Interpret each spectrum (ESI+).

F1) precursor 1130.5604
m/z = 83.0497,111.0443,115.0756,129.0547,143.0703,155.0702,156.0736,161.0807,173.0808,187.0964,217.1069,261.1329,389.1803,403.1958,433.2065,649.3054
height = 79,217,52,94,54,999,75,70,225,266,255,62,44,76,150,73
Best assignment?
Best ion formula, uncertain: C51H88NO26+. RT = 344 s.
Assigned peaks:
  649.3054 C30H49O15+
  433.2065 C20H33O10+
  403.1958 C19H31O9+
  389.1803 C18H29O9+
  261.1329 C12H21O6+
  217.1069 C10H17O5+
  187.0964 C9H15O4+
  161.0807 C7H13O4+
  143.0703 C7H11O3+
  129.0547 C6H9O3+
  115.0756 C6H11O2+
  111.0443 C6H7O2+
  83.0497 C5H7O+

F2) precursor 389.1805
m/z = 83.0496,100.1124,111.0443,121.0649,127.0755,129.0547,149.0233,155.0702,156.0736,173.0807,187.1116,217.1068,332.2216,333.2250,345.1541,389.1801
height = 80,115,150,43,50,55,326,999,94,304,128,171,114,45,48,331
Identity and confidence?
[M+H]+ of C18H28O9; best candidate, uncertain: 1,4,7,14,17-pentaoxacyclotricosane-8,13,18,23-tetrone, O=C1CCCCC(=O)OCCOC(=O)CCCCC(=O)OCCOCCO1. RT = 344 s.
Candidates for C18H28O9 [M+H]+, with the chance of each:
  1,4,7,14,17-pentaoxacyclotricosane-8,13,18,23-tetrone, O=C1CCCCC(=O)OCCOC(=O)CCCCC(=O)OCCOCCO1 0.64
  not listed 0.36
Assigned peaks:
  389.1801 C18H29O9+ precursor
  345.1541 C16H25O8+ loss of C2H4O
  217.1068 C10H17O5+
  187.1116 C13H15O+
  149.0233 C8H5O3+
  129.0547 C6H9O3+
  127.0755 C7H11O2+
  121.0649 C8H9O+
  111.0443 C6H7O2+
  83.0496 C5H7O+

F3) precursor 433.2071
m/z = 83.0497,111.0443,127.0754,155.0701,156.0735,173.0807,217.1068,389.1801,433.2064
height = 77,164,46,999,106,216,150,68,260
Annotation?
[M+H]+ of C20H32O10; best candidate, uncertain: 1,4,7,14,17,20-hexaoxacyclohexacosane-8,13,21,26-tetrone, O=C1CCCCC(=O)OCCOCCOC(=O)CCCCC(=O)OCCOCCO1. Class: Carboxylic acids and derivatives. RT = 344 s.
Candidates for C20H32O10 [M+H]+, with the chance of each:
  1,4,7,14,17,20-hexaoxacyclohexacosane-8,13,21,26-tetrone, O=C1CCCCC(=O)OCCOCCOC(=O)CCCCC(=O)OCCOCCO1 0.67
  not listed 0.33
Assigned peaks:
  433.2064 C20H33O10+ precursor
  389.1801 C18H29O9+ loss of C2H4O
  217.1068 C10H17O5+
  127.0754 C7H11O2+
  111.0443 C6H7O2+
  83.0497 C5H7O+

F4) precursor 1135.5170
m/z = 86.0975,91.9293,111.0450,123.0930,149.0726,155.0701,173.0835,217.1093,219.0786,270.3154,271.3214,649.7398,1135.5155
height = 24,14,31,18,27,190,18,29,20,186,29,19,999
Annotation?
Small ions: 111.0450 C6H7O2+, 86.0975 C5H12N+. RT = 345 s

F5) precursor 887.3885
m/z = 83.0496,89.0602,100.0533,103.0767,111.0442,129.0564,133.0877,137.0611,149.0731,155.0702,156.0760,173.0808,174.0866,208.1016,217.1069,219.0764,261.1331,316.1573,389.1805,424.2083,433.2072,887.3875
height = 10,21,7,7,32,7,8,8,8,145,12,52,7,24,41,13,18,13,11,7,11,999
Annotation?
Likely formula C40H64O20 ([M+Na]+, ion C40H64NaO20+). This ion alone may not settle the call. RT = 345 s.
Assigned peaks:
  887.3875 C40H64NaO20+ precursor
  217.1069 C10H17O5+
  111.0442 C6H7O2+
  89.0602 C4H9O2+
  83.0496 C5H7O+

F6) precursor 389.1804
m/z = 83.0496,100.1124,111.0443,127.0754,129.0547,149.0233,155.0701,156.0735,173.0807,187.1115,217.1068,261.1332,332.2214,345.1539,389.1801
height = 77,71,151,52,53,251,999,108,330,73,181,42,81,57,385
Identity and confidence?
[M+H]+ of C18H28O9; best candidate, uncertain: 1,4,7,14,17-pentaoxacyclotricosane-8,13,18,23-tetrone, O=C1CCCCC(=O)OCCOC(=O)CCCCC(=O)OCCOCCO1. RT = 352 s.
Candidates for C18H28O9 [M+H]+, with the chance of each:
  1,4,7,14,17-pentaoxacyclotricosane-8,13,18,23-tetrone, O=C1CCCCC(=O)OCCOC(=O)CCCCC(=O)OCCOCCO1 0.65
  not listed 0.35
Assigned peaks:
  389.1801 C18H29O9+ precursor
  345.1539 C16H25O8+ loss of C2H4O
  261.1332 C12H21O6+
  217.1068 C10H17O5+
  187.1115 C13H15O+
  149.0233 C8H5O3+
  129.0547 C6H9O3+
  127.0754 C7H11O2+
  111.0443 C6H7O2+
  83.0496 C5H7O+

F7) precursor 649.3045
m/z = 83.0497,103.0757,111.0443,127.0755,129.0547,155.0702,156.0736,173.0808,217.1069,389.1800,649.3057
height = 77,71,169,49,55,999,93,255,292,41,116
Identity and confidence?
Best ion formula, uncertain: C30H49O15+. RT = 355 s.
Candidates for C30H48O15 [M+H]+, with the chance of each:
  O=C1CCCCC(=O)OCCOCCOC(=O)CCCCC(=O)OCCOCCOC(=O)CCCCC(=O)OCCOCCO1 (in silico) 0.22
  not listed 0.78
Assigned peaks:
  649.3057 C30H49O15+ precursor
  389.1800 C18H29O9+
  217.1069 C10H17O5+
  129.0547 C6H9O3+
  127.0755 C7H11O2+
  111.0443 C6H7O2+
  103.0757 C5H11O2+
  83.0497 C5H7O+

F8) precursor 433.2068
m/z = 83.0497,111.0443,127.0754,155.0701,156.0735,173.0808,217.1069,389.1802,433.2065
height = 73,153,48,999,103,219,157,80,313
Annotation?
[M+H]+ of C20H32O10; best candidate, uncertain: 1,4,7,14,17,20-hexaoxacyclohexacosane-8,13,21,26-tetrone, O=C1CCCCC(=O)OCCOCCOC(=O)CCCCC(=O)OCCOCCO1. Class: Carboxylic acids and derivatives. RT = 356 s.
Candidates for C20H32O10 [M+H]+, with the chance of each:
  1,4,7,14,17,20-hexaoxacyclohexacosane-8,13,21,26-tetrone, O=C1CCCCC(=O)OCCOCCOC(=O)CCCCC(=O)OCCOCCO1 0.67
  not listed 0.33
Assigned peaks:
  433.2065 C20H33O10+ precursor
  389.1802 C18H29O9+ loss of C2H4O
  217.1069 C10H17O5+
  127.0754 C7H11O2+
  111.0443 C6H7O2+
  83.0497 C5H7O+

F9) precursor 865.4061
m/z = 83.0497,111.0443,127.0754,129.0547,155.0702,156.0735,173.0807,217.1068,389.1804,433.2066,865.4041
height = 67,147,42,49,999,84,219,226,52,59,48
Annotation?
Best ion formula, uncertain: C40H65O20+. RT = 356 s.
Assigned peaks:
  865.4041 C40H65O20+ precursor
  433.2066 C20H33O10+
  389.1804 C18H29O9+
  217.1068 C10H17O5+
  129.0547 C6H9O3+
  127.0754 C7H11O2+
  111.0443 C6H7O2+
  83.0497 C5H7O+

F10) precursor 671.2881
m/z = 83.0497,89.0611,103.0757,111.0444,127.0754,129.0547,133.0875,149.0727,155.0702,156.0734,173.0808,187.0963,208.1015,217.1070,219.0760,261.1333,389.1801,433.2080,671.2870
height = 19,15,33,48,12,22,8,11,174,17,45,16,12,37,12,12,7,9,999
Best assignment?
Likely formula C30H48O15 ([M+Na]+, ion C30H48NaO15+). This ion alone may not settle the call. RT = 358 s.
Assigned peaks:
  671.2870 C30H48NaO15+ precursor
  261.1333 C12H21O6+
  217.1070 C10H17O5+
  187.0963 C9H15O4+
  129.0547 C6H9O3+
  127.0754 C7H11O2+
  111.0444 C6H7O2+
  103.0757 C5H11O2+
  83.0497 C5H7O+

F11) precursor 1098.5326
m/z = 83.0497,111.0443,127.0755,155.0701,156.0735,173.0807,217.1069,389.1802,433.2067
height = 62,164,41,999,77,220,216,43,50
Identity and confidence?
Likely formula C50H80O25 ([M+NH4]+, ion C50H84NO25+). RT = 358 s.
Assigned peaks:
  433.2067 C20H33O10+
  389.1802 C18H29O9+
  217.1069 C10H17O5+
  127.0755 C7H11O2+
  111.0443 C6H7O2+
  83.0497 C5H7O+

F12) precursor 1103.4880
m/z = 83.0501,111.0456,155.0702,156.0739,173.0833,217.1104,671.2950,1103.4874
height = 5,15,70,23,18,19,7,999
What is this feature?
Best ion formula, uncertain: C52H79O25+. A better scan would help confirm this. RT = 358 s

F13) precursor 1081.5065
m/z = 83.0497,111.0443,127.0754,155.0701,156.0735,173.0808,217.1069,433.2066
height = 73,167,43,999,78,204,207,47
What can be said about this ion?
Best ion formula, uncertain: C50H81O25+. RT = 358 s.
Assigned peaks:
  433.2066 C20H33O10+
  217.1069 C10H17O5+
  127.0754 C7H11O2+
  111.0443 C6H7O2+
  83.0497 C5H7O+

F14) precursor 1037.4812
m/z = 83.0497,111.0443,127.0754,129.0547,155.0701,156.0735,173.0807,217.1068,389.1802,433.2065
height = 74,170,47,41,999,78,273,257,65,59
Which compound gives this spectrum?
Best ion formula, uncertain: C48H77O24+. RT = 359 s.
Assigned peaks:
  433.2065 C20H33O10+
  389.1802 C18H29O9+
  217.1068 C10H17O5+
  129.0547 C6H9O3+
  127.0754 C7H11O2+
  111.0443 C6H7O2+
  83.0497 C5H7O+

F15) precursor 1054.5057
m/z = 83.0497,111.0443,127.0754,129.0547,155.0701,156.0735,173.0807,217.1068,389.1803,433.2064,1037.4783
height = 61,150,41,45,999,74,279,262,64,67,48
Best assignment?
Best ion formula, uncertain: C48H80NO24+. RT = 359 s.
Assigned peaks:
  1037.4783 C48H77O24+ loss of NH3
  433.2064 C20H33O10+
  389.1803 C18H29O9+
  217.1068 C10H17O5+
  129.0547 C6H9O3+
  127.0754 C7H11O2+
  111.0443 C6H7O2+
  83.0497 C5H7O+

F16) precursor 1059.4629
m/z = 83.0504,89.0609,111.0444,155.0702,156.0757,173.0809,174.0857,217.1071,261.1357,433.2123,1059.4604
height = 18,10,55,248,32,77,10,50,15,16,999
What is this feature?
Likely formula C48H76O24 ([M+Na]+, ion C48H76NaO24+). This ion alone may not settle the call. RT = 359 s.
Assigned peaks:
  1059.4604 C48H76NaO24+ precursor
  217.1071 C10H17O5+
  111.0444 C6H7O2+
  89.0609 C4H9O2+

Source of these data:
Organism: Homo sapiens
MS platform: Q Exactive
Study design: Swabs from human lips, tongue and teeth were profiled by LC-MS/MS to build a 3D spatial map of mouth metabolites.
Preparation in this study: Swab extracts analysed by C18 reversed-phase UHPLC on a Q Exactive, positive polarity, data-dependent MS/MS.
Method: C18 RP-UHPLC, Q Exactive, positive mode
Material: mouth swab
Title: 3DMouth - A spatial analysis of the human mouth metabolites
